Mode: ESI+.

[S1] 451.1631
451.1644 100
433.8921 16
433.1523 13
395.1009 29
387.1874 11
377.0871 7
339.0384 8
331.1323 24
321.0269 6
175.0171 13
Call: Precursor loses H2O to 433.1523, C4H8 to 395.1009. RT 0.8 min.

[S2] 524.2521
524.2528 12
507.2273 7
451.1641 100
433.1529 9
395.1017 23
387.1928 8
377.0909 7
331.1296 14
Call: Not annotated. RT 0.9 min.

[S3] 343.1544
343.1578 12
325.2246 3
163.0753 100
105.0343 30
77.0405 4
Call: [M+H]+ of C20H22O5; best candidate, uncertain: Di(propylene glycol) dibenzoate, CC(COCC(C)OC(=O)c1ccccc1)OC(=O)c1ccccc1. RT 0.9 min.
Ranked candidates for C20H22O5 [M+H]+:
- 0.68 Di(propylene glycol) dibenzoate, CC(COCC(C)OC(=O)c1ccccc1)OC(=O)c1ccccc1
- 0.09 2-(2-benzoyloxypropoxy)propyl benzoate, CC(COC(=O)c1ccccc1)OCC(C)OC(=O)c1ccccc1
- 0.08 3-(3-benzoyloxypropoxy)propyl benzoate, O=C(OCCCOCCCOC(=O)c1ccccc1)c1ccccc1
- 0.08 2-(1-benzoyloxypropan-2-yloxy)propyl benzoate, CC(COC(=O)c1ccccc1)OC(C)COC(=O)c1ccccc1
- 0.07 not listed

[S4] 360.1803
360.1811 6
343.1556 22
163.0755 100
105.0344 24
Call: Precursor loses NH3 to 343.1556. [M+NH4]+ of C20H22O5; a weak lead is Di(propylene glycol) dibenzoate, CC(COCC(C)OC(=O)c1ccccc1)OC(=O)c1ccccc1 or something close to it. RT 0.9 min.
Ranked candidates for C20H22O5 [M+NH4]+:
- 0.40 Di(propylene glycol) dibenzoate, CC(COCC(C)OC(=O)c1ccccc1)OC(=O)c1ccccc1
- 0.08 3-(3-benzoyloxypropoxy)propyl benzoate, O=C(OCCCOCCCOC(=O)c1ccccc1)c1ccccc1
- 0.04 2-(2-benzoyloxypropoxy)propyl benzoate, CC(COC(=O)c1ccccc1)OCC(C)OC(=O)c1ccccc1
- 0.03 2-(1-benzoyloxypropan-2-yloxy)propyl benzoate, CC(COC(=O)c1ccccc1)OC(C)COC(=O)c1ccccc1
- 0.45 not listed

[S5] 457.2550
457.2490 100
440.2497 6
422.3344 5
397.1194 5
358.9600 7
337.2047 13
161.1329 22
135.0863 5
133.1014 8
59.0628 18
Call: Low-mass fragments fit 161.1329 C12H17+, 133.1014 C10H13+. RT 0.9 min.

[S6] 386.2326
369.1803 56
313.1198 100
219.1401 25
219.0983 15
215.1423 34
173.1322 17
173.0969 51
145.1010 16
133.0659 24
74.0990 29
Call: Low-mass fragments fit 173.1322 C13H17+, 145.1010 C11H13+. RT 1.0 min.

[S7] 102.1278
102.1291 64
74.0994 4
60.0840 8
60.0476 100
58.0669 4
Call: Best ion formula, uncertain: C6H16N+. RT 1.0 min.

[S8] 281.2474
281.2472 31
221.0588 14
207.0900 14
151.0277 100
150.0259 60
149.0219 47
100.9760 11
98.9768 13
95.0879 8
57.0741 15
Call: Best ion formula, uncertain: C18H33O2+. This scan alone may not settle the call. Some main peaks are unassigned, so the spectrum may be mixed. RT 1.1 min.

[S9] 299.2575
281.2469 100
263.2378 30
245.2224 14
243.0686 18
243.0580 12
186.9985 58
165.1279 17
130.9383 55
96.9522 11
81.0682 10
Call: Precursor loses H2O to 281.2469, 2 H2O to 263.2378. Fragment formulas: 281.2469 C18H33O2+, 263.2378 C18H31O+. Composition C18H35O3+; not identified further. RT 1.1 min.

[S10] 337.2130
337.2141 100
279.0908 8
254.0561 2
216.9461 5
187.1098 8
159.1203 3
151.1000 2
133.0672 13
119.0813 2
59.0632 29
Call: Best ion formula, uncertain: C18H34KO3+. Another ion of the same compound would help confirm this. RT 1.1 min.

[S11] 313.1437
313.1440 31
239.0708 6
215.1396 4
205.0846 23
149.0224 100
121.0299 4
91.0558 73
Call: Likely Benzyl butyl phthalate, CCCCOC(=O)c1ccccc1C(=O)OCc1ccccc1 or a close isomer (C19H20O4, [M+H]+). This scan alone may not settle the call. RT 1.1 min.
Ranked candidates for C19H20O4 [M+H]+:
- 0.79 Benzyl butyl phthalate, CCCCOC(=O)c1ccccc1C(=O)OCc1ccccc1
- 0.21 not listed

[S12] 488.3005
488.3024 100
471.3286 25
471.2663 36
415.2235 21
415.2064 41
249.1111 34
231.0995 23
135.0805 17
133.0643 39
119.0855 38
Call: Low-mass fragments fit 119.0855 C9H11+. RT 1.1 min.

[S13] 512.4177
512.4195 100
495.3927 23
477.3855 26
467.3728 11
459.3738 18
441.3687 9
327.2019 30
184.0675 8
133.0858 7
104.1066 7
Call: Precursor loses NH3 to 495.3927. Best ion formula, uncertain: C26H58NO8+. This scan alone may not settle the call. RT 1.2 min.

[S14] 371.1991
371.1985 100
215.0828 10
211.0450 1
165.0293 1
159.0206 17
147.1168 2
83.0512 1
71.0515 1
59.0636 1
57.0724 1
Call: Reads as metal adduct ion. RT 1.2 min.

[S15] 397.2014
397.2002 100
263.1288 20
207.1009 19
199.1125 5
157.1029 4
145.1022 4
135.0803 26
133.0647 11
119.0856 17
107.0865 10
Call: Peaks explained: 263.1288 C15H19O4+, 207.1009 C12H15O3+, 135.0803 C9H11O+. Best ion formula, uncertain: C24H29O5+. RT 1.2 min.
Ranked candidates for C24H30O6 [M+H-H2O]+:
- 0.10 Dimethyldibenzylidene sorbitol, Cc1ccc(C2OC3COC(c4ccc(C)c(C)c4)OC3C(C(O)CO)O2)cc1C
- 0.03 Cc1cc(C)cc(C2OC3COC(c4cc(C)cc(C)c4)OC3C(C(O)CO)O2)c1
- 0.87 not listed

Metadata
Run type: pooled QC
Method: positive mode
Dataset: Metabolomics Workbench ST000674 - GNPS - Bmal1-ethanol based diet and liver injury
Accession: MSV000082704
